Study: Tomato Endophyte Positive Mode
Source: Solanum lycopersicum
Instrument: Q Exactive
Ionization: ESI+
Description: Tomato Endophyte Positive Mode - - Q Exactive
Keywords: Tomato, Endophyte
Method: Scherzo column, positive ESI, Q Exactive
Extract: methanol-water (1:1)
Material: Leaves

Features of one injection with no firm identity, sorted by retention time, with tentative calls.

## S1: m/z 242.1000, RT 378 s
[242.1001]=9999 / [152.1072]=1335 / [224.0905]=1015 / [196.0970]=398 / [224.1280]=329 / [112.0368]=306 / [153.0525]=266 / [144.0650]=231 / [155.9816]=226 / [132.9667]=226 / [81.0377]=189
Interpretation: Tentatively pantothenic acid, CC(C)(CO)C(O)C(=O)NCCC(=O)O (C9H17NO5, [M+Na]+).

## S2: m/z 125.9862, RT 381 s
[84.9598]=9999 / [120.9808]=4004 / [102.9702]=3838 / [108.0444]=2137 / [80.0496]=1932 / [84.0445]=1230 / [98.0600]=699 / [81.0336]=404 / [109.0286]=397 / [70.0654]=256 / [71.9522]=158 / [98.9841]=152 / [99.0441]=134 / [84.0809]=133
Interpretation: Likely calcium adduct ion: CaC3H4NO2+.

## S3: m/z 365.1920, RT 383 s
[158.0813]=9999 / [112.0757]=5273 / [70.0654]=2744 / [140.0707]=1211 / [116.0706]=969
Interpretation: Ion formula probably C15H29N2O8+.
Peak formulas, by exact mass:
  m/z 70.0654 C4H8N+
  m/z 112.0757 C6H10NO+
  m/z 116.0706 C5H10NO2+
  m/z 140.0707 C7H10NO2+
  m/z 158.0813 C7H12NO3+

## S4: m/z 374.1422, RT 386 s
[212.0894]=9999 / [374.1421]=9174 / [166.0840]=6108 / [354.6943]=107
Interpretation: Ion formula probably C14H25NNaO9+. A better scan would help confirm this.
Peak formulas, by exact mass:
  m/z 166.0840 C7H13NNaO2+
  m/z 212.0894 C8H15NNaO4+
  m/z 374.1421 C14H25NNaO9+ precursor

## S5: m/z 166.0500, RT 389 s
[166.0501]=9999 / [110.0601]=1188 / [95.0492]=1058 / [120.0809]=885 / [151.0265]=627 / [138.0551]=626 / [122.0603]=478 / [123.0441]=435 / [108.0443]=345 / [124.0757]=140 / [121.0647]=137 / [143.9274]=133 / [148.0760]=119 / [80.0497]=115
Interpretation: Ion C8H8NO3+, likely [M+H]+ of C8H7NO3; structure open.
Possible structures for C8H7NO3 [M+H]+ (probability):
  Coixol, COc1ccc2nc(O)oc2c1 0.46
  5-methoxy-3H-1,3-benzoxazol-2-one, COc1ccc2oc(=O)[nH]c2c1 0.11
  not listed 0.43
Peak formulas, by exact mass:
  m/z 80.0497 C5H6N+
  m/z 95.0492 C6H7O+
  m/z 108.0443 C6H6NO+
  m/z 110.0601 C6H8NO+
  m/z 122.0603 C7H8NO+
  m/z 123.0441 C7H7O2+
  m/z 138.0551 C7H8NO2+
  m/z 151.0265 C7H5NO3+•
  m/z 166.0501 C8H8NO3+ precursor

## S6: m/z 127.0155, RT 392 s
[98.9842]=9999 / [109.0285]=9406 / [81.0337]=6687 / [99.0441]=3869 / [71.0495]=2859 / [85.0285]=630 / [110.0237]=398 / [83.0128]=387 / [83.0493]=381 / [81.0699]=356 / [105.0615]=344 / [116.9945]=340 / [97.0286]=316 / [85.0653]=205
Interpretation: [M+H]+ of C2H7O4P, probably Ethyl dihydrogen phosphate, CCOP(=O)(O)O.

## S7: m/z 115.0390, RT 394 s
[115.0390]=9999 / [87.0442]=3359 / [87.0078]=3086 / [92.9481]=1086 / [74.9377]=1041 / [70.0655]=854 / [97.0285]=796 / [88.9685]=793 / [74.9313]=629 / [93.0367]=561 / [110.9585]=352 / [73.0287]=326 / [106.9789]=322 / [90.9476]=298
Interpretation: Precursor loses H2O to 97.0285, CO to 87.0442, C2H4 to 87.0078. Low-mass fragments fit 97.0285 C5H5O2+, 87.0442 C4H7O2+, 87.0078 C3H3O3+, 73.0287 C3H5O2+. Formula: undetermined. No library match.

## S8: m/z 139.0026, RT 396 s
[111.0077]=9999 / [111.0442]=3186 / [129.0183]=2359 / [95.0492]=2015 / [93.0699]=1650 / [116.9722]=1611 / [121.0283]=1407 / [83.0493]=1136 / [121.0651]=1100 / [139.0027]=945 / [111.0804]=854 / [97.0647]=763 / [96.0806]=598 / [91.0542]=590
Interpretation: Ion formula C6H3O4+; adduct and structure open.

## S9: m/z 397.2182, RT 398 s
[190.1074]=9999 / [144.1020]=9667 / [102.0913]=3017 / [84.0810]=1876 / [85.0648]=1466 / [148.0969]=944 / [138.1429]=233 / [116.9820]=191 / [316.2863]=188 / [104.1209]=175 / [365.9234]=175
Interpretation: Low-mass fragments fit 148.0969 C6H14NO3+, 144.1020 C7H14NO2+, 102.0913 C5H12NO+, 85.0648 C5H9O+, 84.0810 C5H10N+. Possible markers: 84.0810 (lysine or pipecolate immonium). Candidate ion formulas, none certain: C16H33N2O9+, score 0.43. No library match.

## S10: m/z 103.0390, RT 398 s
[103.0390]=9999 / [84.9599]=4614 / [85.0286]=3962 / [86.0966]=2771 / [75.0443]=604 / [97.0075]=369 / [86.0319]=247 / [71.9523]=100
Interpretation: Precursor loses H2O to 85.0286, CO to 75.0443. Low-mass fragments fit 85.0286 C4H5O2+, 75.0443 C3H7O2+. Formula: undetermined. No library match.

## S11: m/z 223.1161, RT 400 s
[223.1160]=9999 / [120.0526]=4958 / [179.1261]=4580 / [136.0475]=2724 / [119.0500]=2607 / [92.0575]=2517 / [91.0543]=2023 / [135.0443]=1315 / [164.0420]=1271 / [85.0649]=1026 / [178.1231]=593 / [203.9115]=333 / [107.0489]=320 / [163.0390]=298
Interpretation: Ion formula C12H16NO3+; adduct and structure open. The selected precursor is its M+1 isotope peak.

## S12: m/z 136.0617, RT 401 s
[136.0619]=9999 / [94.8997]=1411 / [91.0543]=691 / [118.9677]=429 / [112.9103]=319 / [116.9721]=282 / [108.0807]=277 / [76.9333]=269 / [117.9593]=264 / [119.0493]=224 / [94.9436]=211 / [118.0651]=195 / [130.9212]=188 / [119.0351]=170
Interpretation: Ion formula C5H6N5+; adduct and structure open.

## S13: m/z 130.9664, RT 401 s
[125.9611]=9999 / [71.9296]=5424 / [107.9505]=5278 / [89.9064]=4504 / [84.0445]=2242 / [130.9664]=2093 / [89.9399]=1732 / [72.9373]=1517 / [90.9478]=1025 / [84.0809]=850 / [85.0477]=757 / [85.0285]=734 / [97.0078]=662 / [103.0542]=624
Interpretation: Reads as inorganic or metal-containing ion.

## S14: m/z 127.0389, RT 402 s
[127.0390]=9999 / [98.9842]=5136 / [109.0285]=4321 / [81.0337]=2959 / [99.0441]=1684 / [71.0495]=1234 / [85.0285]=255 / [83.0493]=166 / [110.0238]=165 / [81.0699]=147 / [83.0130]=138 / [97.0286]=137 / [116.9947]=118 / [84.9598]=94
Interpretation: Ion formula C6H7O3+; adduct and structure open.
Peak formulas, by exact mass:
  m/z 71.0495 C4H7O+
  m/z 81.0337 C5H5O+
  m/z 85.0285 C4H5O2+
  m/z 99.0441 C5H7O2+
  m/z 109.0285 C6H5O2+
  m/z 127.0390 C6H7O3+ precursor

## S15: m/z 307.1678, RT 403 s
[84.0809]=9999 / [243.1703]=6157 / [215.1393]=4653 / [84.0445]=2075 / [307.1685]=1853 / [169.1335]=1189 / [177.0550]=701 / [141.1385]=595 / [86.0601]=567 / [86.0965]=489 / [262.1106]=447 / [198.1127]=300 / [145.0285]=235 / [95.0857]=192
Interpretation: Low-mass fragments fit 169.1335 C9H17N2O+, 141.1385 C8H17N2+, 86.0601 C4H8NO+, 84.0809 C5H10N+, 84.0445 C4H6NO+. Possible markers: 84.0809 (lysine or pipecolate immonium), 84.0445 (glutamate or glutamine fragment). Candidate ion formulas, none certain: C13H27N2O4S+, score 0.46. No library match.

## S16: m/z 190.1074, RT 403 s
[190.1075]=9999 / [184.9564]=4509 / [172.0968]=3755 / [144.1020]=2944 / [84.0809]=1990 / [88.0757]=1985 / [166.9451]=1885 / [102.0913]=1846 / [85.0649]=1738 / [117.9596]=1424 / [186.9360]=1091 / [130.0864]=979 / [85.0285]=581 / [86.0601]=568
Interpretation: Ion formula C8H16NO4+; adduct and structure open.
Peak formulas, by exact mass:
  m/z 84.0809 C5H10N+
  m/z 85.0285 C4H5O2+
  m/z 85.0649 C5H9O+
  m/z 86.0601 C4H8NO+
  m/z 88.0757 C4H10NO+
  m/z 102.0913 C5H12NO+
  m/z 130.0864 C6H12NO2+
  m/z 144.1020 C7H14NO2+
  m/z 172.0968 C8H14NO3+
  m/z 190.1075 C8H16NO4+ precursor

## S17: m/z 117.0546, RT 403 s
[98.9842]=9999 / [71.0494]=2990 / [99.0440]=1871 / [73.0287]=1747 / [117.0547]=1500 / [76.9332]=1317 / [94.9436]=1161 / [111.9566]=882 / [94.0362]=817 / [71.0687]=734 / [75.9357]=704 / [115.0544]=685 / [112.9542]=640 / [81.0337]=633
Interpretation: Ion formula C5H9O3+; adduct and structure open.

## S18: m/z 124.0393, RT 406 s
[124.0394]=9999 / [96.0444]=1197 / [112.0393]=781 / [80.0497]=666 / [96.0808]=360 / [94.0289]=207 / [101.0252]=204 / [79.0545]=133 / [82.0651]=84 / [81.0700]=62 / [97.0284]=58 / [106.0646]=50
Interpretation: Ion C6H6NO2+, likely [M+H]+ of C6H5NO2; structure open.
Peak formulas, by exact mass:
  m/z 80.0497 C5H6N+
  m/z 94.0289 C5H4NO+
  m/z 96.0444 C5H6NO+
  m/z 97.0284 C5H5O2+
  m/z 124.0394 C6H6NO2+ precursor

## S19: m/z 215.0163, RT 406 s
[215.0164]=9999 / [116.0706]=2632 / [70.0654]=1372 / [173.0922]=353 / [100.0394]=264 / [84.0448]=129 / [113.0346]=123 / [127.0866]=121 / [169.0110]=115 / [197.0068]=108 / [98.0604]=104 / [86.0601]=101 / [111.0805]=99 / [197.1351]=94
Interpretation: Formula: undetermined. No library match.

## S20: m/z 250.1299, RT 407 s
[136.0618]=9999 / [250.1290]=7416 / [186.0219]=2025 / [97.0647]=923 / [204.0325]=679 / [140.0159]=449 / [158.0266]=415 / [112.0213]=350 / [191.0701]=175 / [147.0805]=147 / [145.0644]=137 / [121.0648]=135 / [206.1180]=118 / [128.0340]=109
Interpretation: Ion formula probably C11H16N5O2+. A better scan would help confirm this.
Possible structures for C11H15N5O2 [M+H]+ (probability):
  Nc1ncnc2c1ncn2C1CC(CO)C1CO 0.09
  4-(6-aminopurin-9-yl)-2-(hydroxymethyl)cyclopentan-1-ol, Nc1ncnc2c1ncn2C1CC(O)C(CO)C1 0.06
  2-(6-aminopurin-9-yl)-5-(hydroxymethyl)cyclopentan-1-ol, Nc1ncnc2c1ncn2C1CCC(CO)C1O 0.06
  not listed 0.79
Peak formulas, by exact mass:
  m/z 97.0647 C6H9O+
  m/z 136.0618 C5H6N5+
  m/z 250.1290 C11H16N5O2+ precursor

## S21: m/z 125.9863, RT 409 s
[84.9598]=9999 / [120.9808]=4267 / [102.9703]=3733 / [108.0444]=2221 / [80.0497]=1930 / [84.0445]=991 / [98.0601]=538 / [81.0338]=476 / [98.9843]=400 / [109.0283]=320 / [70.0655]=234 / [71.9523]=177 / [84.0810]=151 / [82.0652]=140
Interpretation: Likely calcium adduct ion: CaC3H4NO2+.

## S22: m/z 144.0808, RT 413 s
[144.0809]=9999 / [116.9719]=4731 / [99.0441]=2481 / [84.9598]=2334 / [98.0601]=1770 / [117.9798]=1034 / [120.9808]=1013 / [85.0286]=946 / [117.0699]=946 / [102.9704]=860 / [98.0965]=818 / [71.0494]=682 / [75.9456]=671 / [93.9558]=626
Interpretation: Ion formula probably C10H10N+. Some main peaks are unassigned, so the spectrum may be mixed.

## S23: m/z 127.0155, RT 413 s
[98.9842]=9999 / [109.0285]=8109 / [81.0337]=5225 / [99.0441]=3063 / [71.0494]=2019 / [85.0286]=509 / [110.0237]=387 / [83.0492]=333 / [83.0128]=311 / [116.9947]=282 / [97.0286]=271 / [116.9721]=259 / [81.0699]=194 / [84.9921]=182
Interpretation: [M+H]+ of C2H7O4P, probably Ethyl dihydrogen phosphate, CCOP(=O)(O)O.

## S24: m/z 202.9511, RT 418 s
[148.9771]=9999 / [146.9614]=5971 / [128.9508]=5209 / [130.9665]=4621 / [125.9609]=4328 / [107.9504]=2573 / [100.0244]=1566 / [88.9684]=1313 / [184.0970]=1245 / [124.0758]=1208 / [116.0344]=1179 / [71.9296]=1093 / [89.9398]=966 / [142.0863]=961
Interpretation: Reads as inorganic or metal-containing ion.

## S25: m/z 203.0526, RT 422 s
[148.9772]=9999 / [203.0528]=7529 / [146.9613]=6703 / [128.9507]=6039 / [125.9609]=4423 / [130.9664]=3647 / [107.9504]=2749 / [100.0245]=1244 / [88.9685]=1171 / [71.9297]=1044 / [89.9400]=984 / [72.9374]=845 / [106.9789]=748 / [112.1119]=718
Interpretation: Ion formula probably C6H12NaO6+. This spectrum alone may not be enough to confirm it. Some main peaks are unassigned, so the spectrum may be mixed.

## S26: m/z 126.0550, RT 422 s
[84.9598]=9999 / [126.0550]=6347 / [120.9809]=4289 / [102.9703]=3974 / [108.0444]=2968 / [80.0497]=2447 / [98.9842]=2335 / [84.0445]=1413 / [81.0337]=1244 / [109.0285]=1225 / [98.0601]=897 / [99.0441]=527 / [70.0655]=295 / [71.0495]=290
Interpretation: Ion C6H8NO2+, likely [M+H]+ of C6H7NO2; structure open. Some main peaks are unassigned, so the spectrum may be mixed.

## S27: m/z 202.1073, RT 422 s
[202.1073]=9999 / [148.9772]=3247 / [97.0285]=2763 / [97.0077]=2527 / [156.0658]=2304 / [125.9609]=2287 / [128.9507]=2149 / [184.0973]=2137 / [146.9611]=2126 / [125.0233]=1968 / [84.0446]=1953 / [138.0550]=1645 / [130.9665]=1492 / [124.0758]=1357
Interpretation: Ion formula probably C9H16NO4+.
Possible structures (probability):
  pantothenic acid, CC(C)(CO)C(O)C(=O)NCCC(=O)O as [M+H-H2O]+ 0.09
  [(2R,3R)-2,3-dicarboxycyclopropyl]methyl-trimethylazanium, C[N+](C)(C)CC1C(C(=O)[O-])C1C(=O)O as [M+H]+ 0.04
  not listed 0.87
Peak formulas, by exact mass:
  m/z 84.0446 C4H6NO+
  m/z 97.0285 C5H5O2+
  m/z 124.0758 C7H10NO+
  m/z 125.0233 C6H5O3+
  m/z 138.0550 C7H8NO2+
  m/z 156.0658 C7H10NO3+
  m/z 184.0973 C9H14NO3+
  m/z 202.1073 C9H16NO4+ precursor

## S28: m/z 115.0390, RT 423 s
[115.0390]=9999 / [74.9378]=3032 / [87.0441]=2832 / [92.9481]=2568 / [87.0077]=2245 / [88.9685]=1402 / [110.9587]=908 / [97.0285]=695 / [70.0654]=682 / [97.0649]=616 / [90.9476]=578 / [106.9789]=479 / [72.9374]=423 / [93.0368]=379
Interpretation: Precursor loses H2O to 97.0285, CO to 87.0441, C2H4 to 87.0077. Low-mass fragments fit 97.0285 C5H5O2+, 87.0441 C4H7O2+, 87.0077 C3H3O3+. Formula: undetermined. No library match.

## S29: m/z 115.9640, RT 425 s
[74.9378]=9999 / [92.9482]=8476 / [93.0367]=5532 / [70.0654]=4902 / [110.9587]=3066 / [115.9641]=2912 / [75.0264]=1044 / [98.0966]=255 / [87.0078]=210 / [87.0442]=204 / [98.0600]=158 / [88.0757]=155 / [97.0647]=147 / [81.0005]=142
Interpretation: Reads as inorganic or metal-containing ion.
